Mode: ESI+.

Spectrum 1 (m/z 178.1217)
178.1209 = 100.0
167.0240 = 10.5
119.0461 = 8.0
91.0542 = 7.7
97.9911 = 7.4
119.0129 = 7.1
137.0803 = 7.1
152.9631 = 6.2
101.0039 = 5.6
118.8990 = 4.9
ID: Ion formula probably C11H16NO+. A better scan would help confirm this. Retention time: 5.0 min.

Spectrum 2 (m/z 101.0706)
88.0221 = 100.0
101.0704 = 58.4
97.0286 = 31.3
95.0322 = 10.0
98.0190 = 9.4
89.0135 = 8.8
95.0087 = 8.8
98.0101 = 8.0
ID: Ion formula probably C4H9N2O+. A better scan would help confirm this. Some main peaks are unassigned, so the spectrum may be mixed. Retention time: 5.3 min.

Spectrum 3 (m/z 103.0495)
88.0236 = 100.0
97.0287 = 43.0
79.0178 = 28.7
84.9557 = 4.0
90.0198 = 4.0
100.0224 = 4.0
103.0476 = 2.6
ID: Ion formula probably C3H7N2O2+. A better scan would help confirm this. Some main peaks are unassigned, so the spectrum may be mixed. Retention time: 5.3 min.

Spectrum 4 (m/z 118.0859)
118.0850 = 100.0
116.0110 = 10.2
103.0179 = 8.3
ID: Ion formula probably C5H12NO2+. A better scan would help confirm this. Retention time: 5.4 min.

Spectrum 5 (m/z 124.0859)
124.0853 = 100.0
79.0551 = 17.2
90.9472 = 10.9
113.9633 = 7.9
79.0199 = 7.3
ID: Ion formula probably C6H10N3+. A better scan would help confirm this. Retention time: 5.4 min.

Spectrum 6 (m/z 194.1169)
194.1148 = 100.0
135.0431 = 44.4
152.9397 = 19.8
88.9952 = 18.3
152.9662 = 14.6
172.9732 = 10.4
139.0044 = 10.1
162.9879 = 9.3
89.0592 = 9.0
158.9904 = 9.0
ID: Precursor loses C3H9N to 135.0431. Retention time: 5.5 min.

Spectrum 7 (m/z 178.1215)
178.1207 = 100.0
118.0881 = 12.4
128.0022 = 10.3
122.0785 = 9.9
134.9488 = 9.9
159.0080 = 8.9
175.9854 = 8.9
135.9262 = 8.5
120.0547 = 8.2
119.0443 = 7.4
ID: The ion is C11H16NO+. A better scan would help confirm this. Retention time: 5.5 min.

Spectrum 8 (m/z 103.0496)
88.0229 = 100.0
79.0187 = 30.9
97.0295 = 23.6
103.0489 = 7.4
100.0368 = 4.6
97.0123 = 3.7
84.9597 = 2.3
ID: Ion formula probably C3H7N2O2+. A better scan would help confirm this. Some main peaks are unassigned, so the spectrum may be mixed. Retention time: 5.7 min.

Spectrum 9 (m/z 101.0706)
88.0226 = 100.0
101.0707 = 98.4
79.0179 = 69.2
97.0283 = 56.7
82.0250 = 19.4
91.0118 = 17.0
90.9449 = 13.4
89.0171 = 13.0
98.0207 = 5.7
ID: C4H9N2O+; most likely C4H8N2O as [M+H]+. No structure assigned. Some main peaks are unassigned, so the spectrum may be mixed. Retention time: 5.7 min.

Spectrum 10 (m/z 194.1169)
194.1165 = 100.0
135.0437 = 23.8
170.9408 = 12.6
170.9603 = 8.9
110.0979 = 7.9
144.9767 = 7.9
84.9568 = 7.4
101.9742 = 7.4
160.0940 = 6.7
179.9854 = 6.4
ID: Ion formula probably C11H16NO2+. Retention time: 6.0 min.

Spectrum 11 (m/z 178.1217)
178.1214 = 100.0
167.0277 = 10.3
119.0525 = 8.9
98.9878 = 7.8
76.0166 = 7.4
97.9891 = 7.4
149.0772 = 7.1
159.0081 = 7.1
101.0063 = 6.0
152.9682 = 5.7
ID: Ion formula probably C11H16NO+. A better scan would help confirm this. Retention time: 6.1 min.

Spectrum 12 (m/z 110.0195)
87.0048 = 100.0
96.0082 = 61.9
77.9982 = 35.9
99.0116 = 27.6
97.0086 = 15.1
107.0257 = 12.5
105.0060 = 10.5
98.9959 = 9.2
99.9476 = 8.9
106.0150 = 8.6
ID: Probably not a sample metabolite as such: magnesium adduct ion, MgC2H7O2Na+. Retention time: 6.4 min.

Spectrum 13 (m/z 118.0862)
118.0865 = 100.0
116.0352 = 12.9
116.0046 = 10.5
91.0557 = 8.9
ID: Ion formula probably C5H12NO2+. Retention time: 6.5 min.

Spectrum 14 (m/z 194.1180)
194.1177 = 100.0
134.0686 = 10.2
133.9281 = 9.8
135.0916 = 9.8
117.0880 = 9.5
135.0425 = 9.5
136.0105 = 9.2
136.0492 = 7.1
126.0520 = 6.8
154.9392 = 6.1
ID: Ion formula probably C11H16NO2+. A better scan would help confirm this. Retention time: 6.6 min.

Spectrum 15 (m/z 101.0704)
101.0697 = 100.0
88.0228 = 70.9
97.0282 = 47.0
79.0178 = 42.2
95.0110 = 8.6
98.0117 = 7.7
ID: C4H9N2O+; most likely C4H8N2O as [M+H]+. No structure assigned. Some main peaks are unassigned, so the spectrum may be mixed. Retention time: 6.6 min.

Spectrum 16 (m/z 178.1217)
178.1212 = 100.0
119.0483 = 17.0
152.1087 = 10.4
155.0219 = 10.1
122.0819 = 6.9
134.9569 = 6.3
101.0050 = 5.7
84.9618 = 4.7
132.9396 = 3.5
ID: Ion formula probably C11H16NO+. A better scan would help confirm this. Retention time: 6.7 min.

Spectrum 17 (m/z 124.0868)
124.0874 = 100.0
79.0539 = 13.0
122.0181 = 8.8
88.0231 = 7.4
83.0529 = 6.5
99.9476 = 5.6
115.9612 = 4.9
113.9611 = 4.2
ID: C6H10N3+; most likely C6H9N3 as [M+H]+. No structure assigned. Retention time: 6.8 min.

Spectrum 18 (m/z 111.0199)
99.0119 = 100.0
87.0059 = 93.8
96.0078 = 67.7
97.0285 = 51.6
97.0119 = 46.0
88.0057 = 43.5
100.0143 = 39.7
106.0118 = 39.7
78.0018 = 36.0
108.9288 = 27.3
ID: Ion formula probably C2H8O3P+. A better scan would help confirm this. Some main peaks are unassigned, so the spectrum may be mixed. Retention time: 7.0 min.

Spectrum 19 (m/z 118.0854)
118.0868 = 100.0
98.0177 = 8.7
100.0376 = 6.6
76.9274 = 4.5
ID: The ion is C5H12NO2+. A better scan would help confirm this. Retention time: 7.0 min.

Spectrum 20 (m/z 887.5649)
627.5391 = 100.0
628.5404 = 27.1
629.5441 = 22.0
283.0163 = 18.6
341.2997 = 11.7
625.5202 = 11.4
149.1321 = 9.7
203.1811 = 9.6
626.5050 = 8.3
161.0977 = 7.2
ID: Ion formula probably C47H84O13P+. Retention time: 7.2 min.

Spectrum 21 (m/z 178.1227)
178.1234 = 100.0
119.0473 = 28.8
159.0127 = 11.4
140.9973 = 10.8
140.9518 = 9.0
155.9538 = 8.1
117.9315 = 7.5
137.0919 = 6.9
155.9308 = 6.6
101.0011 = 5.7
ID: Ion formula probably C11H16NO+. Retention time: 7.2 min.

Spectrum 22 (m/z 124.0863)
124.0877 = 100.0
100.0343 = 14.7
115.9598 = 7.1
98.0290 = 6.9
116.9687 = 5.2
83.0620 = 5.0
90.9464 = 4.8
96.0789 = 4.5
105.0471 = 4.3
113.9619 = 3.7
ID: Ion formula probably C6H10N3+. A better scan would help confirm this. Retention time: 7.3 min.

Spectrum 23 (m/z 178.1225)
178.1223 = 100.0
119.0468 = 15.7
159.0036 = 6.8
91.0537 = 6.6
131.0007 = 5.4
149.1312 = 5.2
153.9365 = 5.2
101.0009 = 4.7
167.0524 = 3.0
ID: The ion is C11H16NO+. Retention time: 7.8 min.

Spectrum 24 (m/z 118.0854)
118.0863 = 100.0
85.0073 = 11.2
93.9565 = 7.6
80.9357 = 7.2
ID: Ion formula probably C5H12NO2+. A better scan would help confirm this. Retention time: 7.8 min.

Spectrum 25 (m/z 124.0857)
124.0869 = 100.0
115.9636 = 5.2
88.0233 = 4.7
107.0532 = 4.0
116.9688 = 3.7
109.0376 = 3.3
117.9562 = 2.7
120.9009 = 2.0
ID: The ion is C6H10N3+. A better scan would help confirm this. Retention time: 7.9 min.

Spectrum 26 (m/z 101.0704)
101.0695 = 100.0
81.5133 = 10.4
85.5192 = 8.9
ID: Ion formula probably C4H9N2O+. A better scan would help confirm this. Retention time: 8.1 min.

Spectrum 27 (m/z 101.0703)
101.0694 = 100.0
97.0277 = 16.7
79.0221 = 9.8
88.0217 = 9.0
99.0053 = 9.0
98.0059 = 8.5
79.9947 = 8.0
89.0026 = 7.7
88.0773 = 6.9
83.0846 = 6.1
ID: Ion formula probably C4H9N2O+. Retention time: 8.2 min.

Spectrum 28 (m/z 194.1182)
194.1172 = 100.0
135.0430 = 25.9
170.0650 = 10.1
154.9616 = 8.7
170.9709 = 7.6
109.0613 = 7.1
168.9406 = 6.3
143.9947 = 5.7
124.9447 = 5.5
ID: Ion formula probably C11H16NO2+. Retention time: 8.2 min.

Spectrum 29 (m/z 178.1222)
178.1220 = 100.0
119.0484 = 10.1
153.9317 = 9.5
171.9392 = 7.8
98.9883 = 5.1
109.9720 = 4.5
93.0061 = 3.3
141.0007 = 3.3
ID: Ion formula probably C11H16NO+. Retention time: 8.3 min.

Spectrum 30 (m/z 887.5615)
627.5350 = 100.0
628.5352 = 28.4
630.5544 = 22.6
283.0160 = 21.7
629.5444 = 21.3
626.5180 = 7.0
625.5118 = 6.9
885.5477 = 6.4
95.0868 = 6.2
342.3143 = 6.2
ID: Likely the lipid PI 38:4 (C47H83O13P, [M+H]+). Retention time: 8.3 min.
Peak formulas, by exact mass: 283.0160 = C15H8O4P+; 627.5350 = C41H71O4+

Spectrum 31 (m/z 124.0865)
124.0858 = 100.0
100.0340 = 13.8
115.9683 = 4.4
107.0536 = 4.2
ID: Ion formula probably C6H10N3+. A better scan would help confirm this. Retention time: 8.7 min.

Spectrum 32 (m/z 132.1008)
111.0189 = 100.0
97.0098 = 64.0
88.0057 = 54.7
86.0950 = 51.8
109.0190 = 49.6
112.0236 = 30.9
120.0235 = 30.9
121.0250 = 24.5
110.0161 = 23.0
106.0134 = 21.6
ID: The ion is C6H14NO2+. Some main peaks are unassigned, so the spectrum may be mixed. Retention time: 8.7 min.

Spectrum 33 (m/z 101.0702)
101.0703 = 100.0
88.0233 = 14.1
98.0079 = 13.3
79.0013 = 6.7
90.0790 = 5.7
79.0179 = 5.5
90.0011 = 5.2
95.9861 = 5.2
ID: The ion is C4H9N2O+. A better scan would help confirm this. Retention time: 8.7 min.

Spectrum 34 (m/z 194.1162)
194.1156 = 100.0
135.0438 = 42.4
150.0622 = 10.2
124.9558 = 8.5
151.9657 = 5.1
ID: Ion formula probably C11H16NO2+. Retention time: 8.8 min.
Peak formulas, by exact mass: 135.0438 = C8H7O2+; 194.1156 = C11H16NO2+ (precursor)

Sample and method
Acquired on: maXis
Preparation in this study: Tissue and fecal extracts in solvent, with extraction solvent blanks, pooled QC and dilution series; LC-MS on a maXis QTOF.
Run type: pooled QC
Study: CalTech murine model autism study
Repository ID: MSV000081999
